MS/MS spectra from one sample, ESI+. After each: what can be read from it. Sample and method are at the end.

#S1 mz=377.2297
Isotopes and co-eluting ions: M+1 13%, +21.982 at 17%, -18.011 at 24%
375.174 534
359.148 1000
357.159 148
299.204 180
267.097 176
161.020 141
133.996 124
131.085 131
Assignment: Ion formula probably C20H34NaO5+. This ion alone may not settle the call. Retention time: 11.7 min. Collision energy 32.

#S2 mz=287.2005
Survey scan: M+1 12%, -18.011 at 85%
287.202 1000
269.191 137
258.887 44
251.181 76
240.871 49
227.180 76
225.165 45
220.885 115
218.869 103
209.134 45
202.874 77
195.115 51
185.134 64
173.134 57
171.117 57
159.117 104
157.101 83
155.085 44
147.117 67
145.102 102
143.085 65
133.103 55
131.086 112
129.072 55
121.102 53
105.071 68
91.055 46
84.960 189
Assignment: The ion is C19H27O2+. Retention time: 11.7 min. Collision energy 32.
Annotated peaks: m/z 91.055 C7H7+; m/z 105.071 C8H9+; m/z 121.102 C9H13+; m/z 131.086 C10H11+; m/z 143.085 C11H11+; m/z 145.102 C11H13+; m/z 147.117 C11H15+; m/z 155.085 C12H11+; m/z 157.101 C12H13+; m/z 159.117 C12H15+; m/z 171.117 C13H15+; m/z 209.134 C16H17+; m/z 225.165 C17H21+; m/z 227.180 C17H23+; m/z 269.191 C19H25O+; m/z 287.202 C19H27O2+ precursor

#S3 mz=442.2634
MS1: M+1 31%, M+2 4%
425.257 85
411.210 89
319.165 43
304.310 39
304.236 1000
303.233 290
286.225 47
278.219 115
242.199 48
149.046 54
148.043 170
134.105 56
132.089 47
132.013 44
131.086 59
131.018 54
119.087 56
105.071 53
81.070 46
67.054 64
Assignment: The ion is C23H40NO5S+. This scan alone may not settle the call. Some main peaks are unassigned, so the spectrum may be mixed. Retention time: 11.7 min. Collision energy 32.

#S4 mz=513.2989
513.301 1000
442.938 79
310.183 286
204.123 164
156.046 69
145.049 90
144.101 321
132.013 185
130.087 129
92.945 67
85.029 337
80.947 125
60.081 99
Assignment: Small ions: 130.087 C6H12NO2+, 85.029 C4H5O2+, 60.081 C3H10N+. Commonly read as 85.029 (the acylcarnitine marker), though other structures fit. Retention time: 11.7 min. Collision energy 32.

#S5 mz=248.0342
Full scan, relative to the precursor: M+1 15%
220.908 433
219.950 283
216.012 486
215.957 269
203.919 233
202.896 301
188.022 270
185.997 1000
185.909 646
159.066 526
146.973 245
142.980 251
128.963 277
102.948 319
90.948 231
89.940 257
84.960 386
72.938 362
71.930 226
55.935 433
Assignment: Likely inorganic or metal-containing ion. Retention time: 11.7 min. Collision energy 32.

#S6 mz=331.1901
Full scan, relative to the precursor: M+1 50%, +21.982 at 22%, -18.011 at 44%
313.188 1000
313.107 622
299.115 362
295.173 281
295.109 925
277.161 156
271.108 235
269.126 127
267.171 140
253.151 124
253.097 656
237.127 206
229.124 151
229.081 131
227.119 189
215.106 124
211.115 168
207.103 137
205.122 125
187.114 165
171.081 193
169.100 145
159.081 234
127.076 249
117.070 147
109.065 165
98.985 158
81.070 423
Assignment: The ion is C20H27O4+. Some main peaks are unassigned, so the spectrum may be mixed. Retention time: 11.7 min. Collision energy 32.

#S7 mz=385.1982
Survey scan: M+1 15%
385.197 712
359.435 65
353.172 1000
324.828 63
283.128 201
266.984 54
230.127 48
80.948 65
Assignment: Ion formula probably C21H30NaO5+. This scan alone may not settle the call. Retention time: 11.7 min. Collision energy 32.
Annotated peaks: m/z 353.172 C20H26NaO4+; m/z 385.197 C21H30NaO5+ precursor

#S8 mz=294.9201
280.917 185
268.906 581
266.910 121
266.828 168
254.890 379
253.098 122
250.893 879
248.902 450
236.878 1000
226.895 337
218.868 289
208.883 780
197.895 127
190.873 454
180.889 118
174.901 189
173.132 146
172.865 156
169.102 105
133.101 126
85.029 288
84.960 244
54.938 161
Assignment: Likely inorganic or metal-containing ion. The spectrum may be mixed. Retention time: 11.7 min. Collision energy 32.

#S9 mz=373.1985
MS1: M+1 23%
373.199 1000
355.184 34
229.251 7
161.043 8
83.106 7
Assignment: Ion formula probably C20H30NaO5+. Retention time: 11.7 min. Collision energy 32.

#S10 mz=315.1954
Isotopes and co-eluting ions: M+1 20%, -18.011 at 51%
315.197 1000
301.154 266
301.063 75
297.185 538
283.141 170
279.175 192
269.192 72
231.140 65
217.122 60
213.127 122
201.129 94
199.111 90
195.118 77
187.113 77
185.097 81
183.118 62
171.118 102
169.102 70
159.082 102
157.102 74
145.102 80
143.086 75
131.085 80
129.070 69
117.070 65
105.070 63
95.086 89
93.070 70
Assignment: The ion is C20H27O3+. This scan alone may not settle the call. Retention time: 11.7 min. Collision energy 32.
Annotated peaks: m/z 93.070 C7H9+; m/z 95.086 C7H11+; m/z 105.070 C8H9+; m/z 117.070 C9H9+; m/z 129.070 C10H9+; m/z 131.085 C10H11+; m/z 143.086 C11H11+; m/z 145.102 C11H13+; m/z 169.102 C13H13+; m/z 183.118 C14H15+; m/z 185.097 C13H13O+; m/z 187.113 C13H15O+; m/z 199.111 C14H15O+; m/z 213.127 C15H17O+; m/z 217.122 C14H17O2+; m/z 279.175 C20H23O+; m/z 297.185 C20H25O2+; m/z 315.197 C20H27O3+ precursor

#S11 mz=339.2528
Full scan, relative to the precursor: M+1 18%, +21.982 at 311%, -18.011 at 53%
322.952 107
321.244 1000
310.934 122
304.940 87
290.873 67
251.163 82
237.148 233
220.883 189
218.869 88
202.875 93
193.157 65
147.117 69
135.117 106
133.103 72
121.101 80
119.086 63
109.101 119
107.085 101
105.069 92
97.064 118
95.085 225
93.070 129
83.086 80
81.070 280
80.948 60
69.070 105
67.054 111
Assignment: Likely formula C20H34O4 ([M+H]+, ion C20H35O4+). Retention time: 11.7 min. Collision energy 32.
Annotated peaks: m/z 67.054 C5H7+; m/z 69.070 C5H9+; m/z 81.070 C6H9+; m/z 83.086 C6H11+; m/z 93.070 C7H9+; m/z 95.085 C7H11+; m/z 97.064 C6H9O+; m/z 107.085 C8H11+; m/z 109.101 C8H13+; m/z 119.086 C9H11+; m/z 121.101 C9H13+; m/z 135.117 C10H15+; m/z 147.117 C11H15+; m/z 237.148 C14H21O3+

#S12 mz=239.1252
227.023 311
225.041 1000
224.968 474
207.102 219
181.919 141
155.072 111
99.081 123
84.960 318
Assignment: Likely siloxane background ion. The spectrum may be mixed. Retention time: 11.7 min. Collision energy 32.

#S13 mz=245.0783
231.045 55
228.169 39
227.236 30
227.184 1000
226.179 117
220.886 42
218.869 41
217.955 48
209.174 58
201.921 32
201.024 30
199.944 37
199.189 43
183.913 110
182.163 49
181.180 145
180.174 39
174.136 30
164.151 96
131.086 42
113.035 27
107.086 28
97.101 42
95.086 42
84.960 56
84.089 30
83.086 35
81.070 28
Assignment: The ion is C12H14NaO4+. This ion alone may not settle the call. Some main peaks are unassigned, so the spectrum may be mixed. The spectrum may be mixed. Retention time: 11.7 min. Collision energy 32.

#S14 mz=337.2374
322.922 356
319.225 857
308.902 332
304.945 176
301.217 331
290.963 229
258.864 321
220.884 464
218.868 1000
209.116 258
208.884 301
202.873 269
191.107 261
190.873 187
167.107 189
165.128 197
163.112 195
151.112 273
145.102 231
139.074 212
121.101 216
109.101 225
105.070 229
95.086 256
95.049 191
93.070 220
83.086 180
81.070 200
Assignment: Mass differences fit 2 H2O to 301.217. Small ions: 163.112 C11H15O+, 151.112 C10H15O+, 145.102 C11H13+, 121.101 C9H13+, 109.101 C8H13+, 105.070 C8H9+, 95.086 C7H11+, 95.049 C6H7O+, 93.070 C7H9+, 83.086 C6H11+, 81.070 C6H9+. The spectrum may be mixed. Retention time: 11.7 min. Collision energy 32.

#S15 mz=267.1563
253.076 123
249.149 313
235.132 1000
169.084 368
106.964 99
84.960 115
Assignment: Likely formula C13H24O4 ([M+Na]+, ion C13H24NaO4+). The spectrum may be mixed. Retention time: 11.7 min. Collision energy 32.

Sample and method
MS platform: Thermo Q Exactive HF-X Orbitrap
Run type: pooled QC
Run details: chromatography: Reversed phase; Acquity UPLC HSS T3 C18 (100 x 2.1mm, 1.8um); material: Seminal plasma
Data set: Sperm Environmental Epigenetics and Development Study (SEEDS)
